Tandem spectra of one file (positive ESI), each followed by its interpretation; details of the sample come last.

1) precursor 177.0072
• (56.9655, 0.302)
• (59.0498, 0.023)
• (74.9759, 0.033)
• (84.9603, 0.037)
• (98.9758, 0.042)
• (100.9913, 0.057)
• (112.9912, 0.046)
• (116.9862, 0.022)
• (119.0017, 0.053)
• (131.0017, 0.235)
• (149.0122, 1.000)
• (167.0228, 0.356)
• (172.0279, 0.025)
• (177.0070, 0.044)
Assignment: Probably not a sample metabolite as such: calcium adduct ion, CaC4H9O5+. Confidence 0.97. Retention 0.3 min.

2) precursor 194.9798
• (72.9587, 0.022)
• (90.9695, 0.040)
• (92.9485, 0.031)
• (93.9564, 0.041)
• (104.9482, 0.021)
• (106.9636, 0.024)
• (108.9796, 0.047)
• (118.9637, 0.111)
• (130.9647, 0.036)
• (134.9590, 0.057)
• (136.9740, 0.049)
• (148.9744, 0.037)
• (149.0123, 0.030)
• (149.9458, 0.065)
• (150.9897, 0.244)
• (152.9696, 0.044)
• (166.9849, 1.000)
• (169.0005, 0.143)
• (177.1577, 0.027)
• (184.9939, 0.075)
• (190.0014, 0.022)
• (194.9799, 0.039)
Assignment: Reads as inorganic or metal-containing ion. Confidence 0.80. Retention 0.3 min.

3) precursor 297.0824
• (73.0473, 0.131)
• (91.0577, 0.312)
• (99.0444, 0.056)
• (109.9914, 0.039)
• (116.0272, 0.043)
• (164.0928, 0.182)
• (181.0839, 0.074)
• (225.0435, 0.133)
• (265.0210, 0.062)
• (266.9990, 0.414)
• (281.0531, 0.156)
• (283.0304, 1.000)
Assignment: Probably not a sample metabolite as such: iron adduct ion, FeC10H25O4S+. Confidence 0.68. Retention 0.3 min.

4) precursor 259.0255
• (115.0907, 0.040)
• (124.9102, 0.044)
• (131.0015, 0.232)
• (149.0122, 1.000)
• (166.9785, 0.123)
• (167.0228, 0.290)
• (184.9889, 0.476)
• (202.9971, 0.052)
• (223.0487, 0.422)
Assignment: Reads as metal adduct ion. Confidence 0.63. Retention 0.4 min.

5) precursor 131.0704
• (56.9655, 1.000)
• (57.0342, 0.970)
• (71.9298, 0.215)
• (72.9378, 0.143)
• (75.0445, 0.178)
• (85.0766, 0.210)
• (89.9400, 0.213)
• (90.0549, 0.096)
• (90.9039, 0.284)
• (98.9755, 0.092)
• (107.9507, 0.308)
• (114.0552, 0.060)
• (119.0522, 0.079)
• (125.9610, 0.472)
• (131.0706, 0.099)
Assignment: Likely formula C6H10O3 ([M+H]+, ion C6H11O3+). Some main peaks are unassigned, so the spectrum may be mixed. Retention 0.5 min.

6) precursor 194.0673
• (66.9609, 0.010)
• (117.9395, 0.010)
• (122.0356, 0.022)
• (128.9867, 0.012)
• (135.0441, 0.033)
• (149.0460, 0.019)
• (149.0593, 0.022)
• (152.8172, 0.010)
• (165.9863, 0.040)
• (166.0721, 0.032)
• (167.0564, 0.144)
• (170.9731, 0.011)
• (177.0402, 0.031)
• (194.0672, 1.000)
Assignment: Mass differences fit NH3 to 177.0402, HCN to 167.0564, CO to 166.0721, CH3NO to 149.0460. [M+H]+ of C7H7N5O2; best candidate, uncertain: 6-(hydroxymethyl)-2-imino-1H-pteridin-4-ol, N=c1nc(O)c2nc(CO)cnc2[nH]1. A better scan would help confirm this. Confidence 0.57. Retention 0.5 min.
Candidates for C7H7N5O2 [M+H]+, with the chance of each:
  0.57 6-(hydroxymethyl)-2-imino-1H-pteridin-4-ol, N=c1nc(O)c2nc(CO)cnc2[nH]1
  0.43 something else

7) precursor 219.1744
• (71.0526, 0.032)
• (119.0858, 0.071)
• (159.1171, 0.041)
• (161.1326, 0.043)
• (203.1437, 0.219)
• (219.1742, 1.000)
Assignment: Likely formula C15H22O ([M+H]+, ion C15H23O+). Confidence 0.75. Retention 0.6 min.

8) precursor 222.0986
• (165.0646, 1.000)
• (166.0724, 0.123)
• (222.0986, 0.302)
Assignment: [M+H]+ of C9H11N5O2; best candidate, uncertain: Isosepiapterin, CCC(=O)C1=Nc2c([nH]c(N)nc2=O)NC1. Class: Pteridines and derivatives. Confidence 0.54. Retention 0.9 min.
Candidates, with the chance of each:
  0.54 Isosepiapterin, CCC(=O)C1=Nc2c([nH]c(N)nc2=O)NC1 as [M+H]+
  0.03 Dihydrobiopterin, CC(O)C(O)C1=Nc2c([nH]c(N)nc2=O)NC1 as [M+H-H2O]+
  0.43 something else

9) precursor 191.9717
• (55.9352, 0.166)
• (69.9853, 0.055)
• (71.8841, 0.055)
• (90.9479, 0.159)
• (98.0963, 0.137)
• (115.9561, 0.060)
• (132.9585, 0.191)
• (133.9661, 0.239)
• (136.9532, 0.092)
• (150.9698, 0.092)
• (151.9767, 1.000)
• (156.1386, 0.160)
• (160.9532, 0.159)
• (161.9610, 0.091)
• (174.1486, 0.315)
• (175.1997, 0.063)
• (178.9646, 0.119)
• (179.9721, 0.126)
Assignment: Reads as inorganic or metal-containing ion. Confidence 0.80. Retention 0.9 min.

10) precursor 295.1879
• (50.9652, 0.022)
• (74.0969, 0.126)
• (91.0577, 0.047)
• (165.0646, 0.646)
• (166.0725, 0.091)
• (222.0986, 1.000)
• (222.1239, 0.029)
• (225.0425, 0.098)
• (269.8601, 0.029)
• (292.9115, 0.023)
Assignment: Fragments with one fitting formula: 166.0725 C6H8N5O+, 74.0969 C4H12N+. Formula: undetermined. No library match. Retention 0.9 min.

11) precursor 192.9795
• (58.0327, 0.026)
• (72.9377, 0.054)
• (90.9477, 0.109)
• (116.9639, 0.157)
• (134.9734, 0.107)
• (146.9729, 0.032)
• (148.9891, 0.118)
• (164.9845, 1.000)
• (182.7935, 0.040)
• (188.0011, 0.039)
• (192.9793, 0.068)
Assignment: Reads as inorganic or metal-containing ion. Confidence 0.80. Retention 1.3 min.

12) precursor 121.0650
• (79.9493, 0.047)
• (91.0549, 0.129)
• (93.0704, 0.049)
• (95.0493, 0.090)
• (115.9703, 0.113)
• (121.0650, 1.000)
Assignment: Mass differences fit CO to 93.0704, CH2O to 91.0549. Tentative composition C8H9O+. Confidence 0.90. Retention 1.9 min.

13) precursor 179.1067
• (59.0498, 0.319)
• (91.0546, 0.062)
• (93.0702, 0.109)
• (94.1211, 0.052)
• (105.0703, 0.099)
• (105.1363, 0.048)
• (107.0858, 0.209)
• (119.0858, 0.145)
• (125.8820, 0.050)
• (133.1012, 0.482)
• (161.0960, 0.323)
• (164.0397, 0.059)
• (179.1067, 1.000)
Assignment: Mass differences fit H2O to 161.0960, CH2O2 to 133.1012, C2H4O2 to 119.0858. Ion formula C11H15O2+; adduct and structure open. A better scan would help confirm this. Confidence 0.98. Retention 2.2 min.

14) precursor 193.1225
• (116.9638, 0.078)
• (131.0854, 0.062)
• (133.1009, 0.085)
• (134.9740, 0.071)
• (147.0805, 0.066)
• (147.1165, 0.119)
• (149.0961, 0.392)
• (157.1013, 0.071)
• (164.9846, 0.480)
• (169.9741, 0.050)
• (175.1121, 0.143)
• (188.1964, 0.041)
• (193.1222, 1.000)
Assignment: Mass differences fit H2O to 175.1121, 2 H2O to 157.1013, CH2O2 to 147.1165, C2H4O2 to 133.1009. Ion formula C12H17O2+; adduct and structure open. Confidence 1.00. Retention 2.2 min.
Candidates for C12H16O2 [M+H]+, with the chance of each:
  0.23 Dimethylbenzylcarbinyl acetate, CC(=O)OC(C)(C)Cc1ccccc1
  0.04 6-phenylhexanoic acid, O=C(O)CCCCCc1ccccc1
  0.73 something else

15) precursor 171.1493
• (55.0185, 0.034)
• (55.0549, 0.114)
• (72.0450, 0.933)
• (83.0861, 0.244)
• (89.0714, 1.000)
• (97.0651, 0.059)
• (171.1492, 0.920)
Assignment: Likely formula C9H18N2O ([M+H]+, ion C9H19N2O+). Confidence 0.90. Retention 2.3 min.
Candidates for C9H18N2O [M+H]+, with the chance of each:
  0.28 3-Cyclohexyl-1,1-dimethylurea, CN(C)C(=O)NC1CCCCC1
  0.72 something else

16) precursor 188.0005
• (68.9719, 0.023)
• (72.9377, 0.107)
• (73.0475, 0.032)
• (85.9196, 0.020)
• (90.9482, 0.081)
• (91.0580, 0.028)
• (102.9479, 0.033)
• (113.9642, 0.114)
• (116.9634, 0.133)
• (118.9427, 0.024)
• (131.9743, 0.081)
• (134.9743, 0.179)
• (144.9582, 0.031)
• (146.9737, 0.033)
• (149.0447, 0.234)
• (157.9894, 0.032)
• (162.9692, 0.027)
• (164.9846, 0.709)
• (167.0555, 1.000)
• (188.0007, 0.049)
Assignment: Reads as inorganic or metal-containing ion. Confidence 0.80. Retention 2.4 min.

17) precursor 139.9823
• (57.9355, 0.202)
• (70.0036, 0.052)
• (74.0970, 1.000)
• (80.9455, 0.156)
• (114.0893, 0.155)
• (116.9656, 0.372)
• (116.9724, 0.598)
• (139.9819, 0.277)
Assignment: Reads as inorganic or metal-containing ion. Confidence 0.80. Retention 3.9 min.

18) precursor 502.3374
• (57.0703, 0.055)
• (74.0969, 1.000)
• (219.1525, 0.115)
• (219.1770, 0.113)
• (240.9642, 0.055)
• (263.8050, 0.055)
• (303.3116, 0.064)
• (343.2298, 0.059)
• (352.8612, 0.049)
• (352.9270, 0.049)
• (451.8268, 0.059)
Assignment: Fragments with one fitting formula: 74.0969 C4H12N+, 57.0703 C4H9+. Formula: undetermined. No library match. Retention 3.9 min.

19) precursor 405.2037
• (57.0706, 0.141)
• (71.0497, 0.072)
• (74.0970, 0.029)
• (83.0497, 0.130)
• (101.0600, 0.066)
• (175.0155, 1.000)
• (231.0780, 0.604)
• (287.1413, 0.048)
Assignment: Fragments with one fitting formula: 101.0600 C5H9O2+, 83.0497 C5H7O+, 71.0497 C4H7O+. Formula candidates: C24H30NaO4+, score 0.24. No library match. Retention 4.2 min.

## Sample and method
Sample origin: Synechococcus elongatus
Instrument: Q Exactive HF
Extract: ethyl acetate, resuspended in 50% methanol
Material: cell extract
Treatment: incubated with E. coli CutA
Genotype: cutA knockout
Data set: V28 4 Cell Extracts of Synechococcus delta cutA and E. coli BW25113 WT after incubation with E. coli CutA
Tags: Pulldown, CutA
